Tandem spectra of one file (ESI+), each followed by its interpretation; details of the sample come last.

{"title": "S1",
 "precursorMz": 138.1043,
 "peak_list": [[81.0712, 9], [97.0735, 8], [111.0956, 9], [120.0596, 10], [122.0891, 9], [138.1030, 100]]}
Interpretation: Tentative composition C7H12N3+. This scan alone may not settle the call. Retention time: 597 s.

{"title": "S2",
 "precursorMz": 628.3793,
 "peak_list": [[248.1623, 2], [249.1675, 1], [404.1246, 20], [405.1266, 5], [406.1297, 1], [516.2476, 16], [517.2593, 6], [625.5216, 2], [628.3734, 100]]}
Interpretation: Tentatively Bemotrizinol, CCCCC(CC)COc1ccc(-c2nc(-c3ccc(OC)cc3)nc(-c3ccc(OCC(CC)CCCC)cc3O)n2)c(O)c1 (C38H49N3O5, [M+H]+). This scan alone may not settle the call. (p = 0.52). Retention time: 585 s.
Fragment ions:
m/z 249.1675 C12H25O5+
m/z 404.1246 C22H18N3O5+
m/z 516.2476 C30H34N3O5+
m/z 628.3734 C38H50N3O5+ precursor
Structure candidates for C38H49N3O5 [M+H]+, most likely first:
0.52 Bemotrizinol, CCCCC(CC)COc1ccc(-c2nc(-c3ccc(OC)cc3)nc(-c3ccc(OCC(CC)CCCC)cc3O)n2)c(O)c1
0.03 CCCCC(CC)COc1cc(O)cc(-c2nc(-c3ccc(OC)cc3)nc(-c3ccc(OCC(CC)CCCC)cc3O)n2)c1
0.45 not listed

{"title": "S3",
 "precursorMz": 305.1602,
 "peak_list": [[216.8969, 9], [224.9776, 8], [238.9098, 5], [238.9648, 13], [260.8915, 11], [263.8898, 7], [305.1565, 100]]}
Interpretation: Tentative composition C12H26NaO7+. Another ion of the same compound would help confirm this. Retention time: 597 s.

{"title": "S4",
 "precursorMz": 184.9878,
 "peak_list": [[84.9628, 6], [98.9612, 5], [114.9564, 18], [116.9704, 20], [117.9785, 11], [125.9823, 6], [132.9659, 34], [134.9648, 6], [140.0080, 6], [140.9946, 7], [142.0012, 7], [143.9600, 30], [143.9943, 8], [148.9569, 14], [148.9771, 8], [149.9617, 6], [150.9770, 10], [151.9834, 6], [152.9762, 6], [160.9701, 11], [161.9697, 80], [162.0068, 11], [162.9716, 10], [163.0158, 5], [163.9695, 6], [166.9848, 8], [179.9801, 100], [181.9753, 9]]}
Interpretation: Reads as inorganic or metal-containing ion. (p = 0.80). Retention time: 599 s.

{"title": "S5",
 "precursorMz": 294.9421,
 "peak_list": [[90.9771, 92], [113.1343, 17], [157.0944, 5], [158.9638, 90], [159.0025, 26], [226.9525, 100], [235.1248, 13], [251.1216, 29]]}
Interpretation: Reads as inorganic or metal-containing ion. (p = 0.80). Retention time: 590 s.

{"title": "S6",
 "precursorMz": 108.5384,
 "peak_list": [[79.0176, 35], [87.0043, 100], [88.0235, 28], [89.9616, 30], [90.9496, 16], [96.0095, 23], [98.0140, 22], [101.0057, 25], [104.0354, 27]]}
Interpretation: Reads as inorganic or metal-containing ion. This scan alone may not settle the call. (p = 0.73). Retention time: 600 s.

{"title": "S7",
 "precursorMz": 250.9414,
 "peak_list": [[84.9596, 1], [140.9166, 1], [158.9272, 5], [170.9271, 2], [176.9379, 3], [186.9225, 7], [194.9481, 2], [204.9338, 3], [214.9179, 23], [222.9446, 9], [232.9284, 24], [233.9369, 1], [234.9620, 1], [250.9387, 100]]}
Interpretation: Reads as inorganic or metal-containing ion. (p = 0.80). Retention time: 598 s.

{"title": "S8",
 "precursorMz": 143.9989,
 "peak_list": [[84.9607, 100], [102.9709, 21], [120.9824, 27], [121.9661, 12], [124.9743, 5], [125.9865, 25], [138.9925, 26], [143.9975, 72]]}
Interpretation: Reads as inorganic or metal-containing ion. (p = 0.80). Retention time: 600 s.

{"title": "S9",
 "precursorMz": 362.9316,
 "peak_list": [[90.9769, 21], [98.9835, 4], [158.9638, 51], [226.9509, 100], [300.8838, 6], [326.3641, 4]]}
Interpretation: Likely salt cluster ion: C2H9O10SNa6+. (p = 0.97). Retention time: 597 s.

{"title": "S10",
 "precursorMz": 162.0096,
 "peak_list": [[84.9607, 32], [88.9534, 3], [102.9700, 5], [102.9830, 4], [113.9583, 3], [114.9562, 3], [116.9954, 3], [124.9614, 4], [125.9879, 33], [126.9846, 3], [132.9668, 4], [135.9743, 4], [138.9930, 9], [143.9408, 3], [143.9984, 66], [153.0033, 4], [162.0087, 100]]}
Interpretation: Reads as inorganic or metal-containing ion. (p = 0.80). Retention time: 600 s.

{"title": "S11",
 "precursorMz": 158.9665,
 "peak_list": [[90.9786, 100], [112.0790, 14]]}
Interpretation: Reads as inorganic or metal-containing ion. (p = 0.80). Retention time: 591 s.

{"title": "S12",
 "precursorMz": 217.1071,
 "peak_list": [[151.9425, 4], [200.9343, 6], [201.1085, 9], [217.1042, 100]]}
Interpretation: Reads as inorganic or metal-containing ion. This scan alone may not settle the call. (p = 0.68). Retention time: 581 s.

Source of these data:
Organism: Homo sapiens
Instrument: maXis
Sample: extract: ethanol-water 1:1; method: C18 reverse phase, ESI positive, maXis; material: facial skin swab; clinical group: healthy
Project: Shiseido skin samples
Tags: skin, beauty products
MassIVE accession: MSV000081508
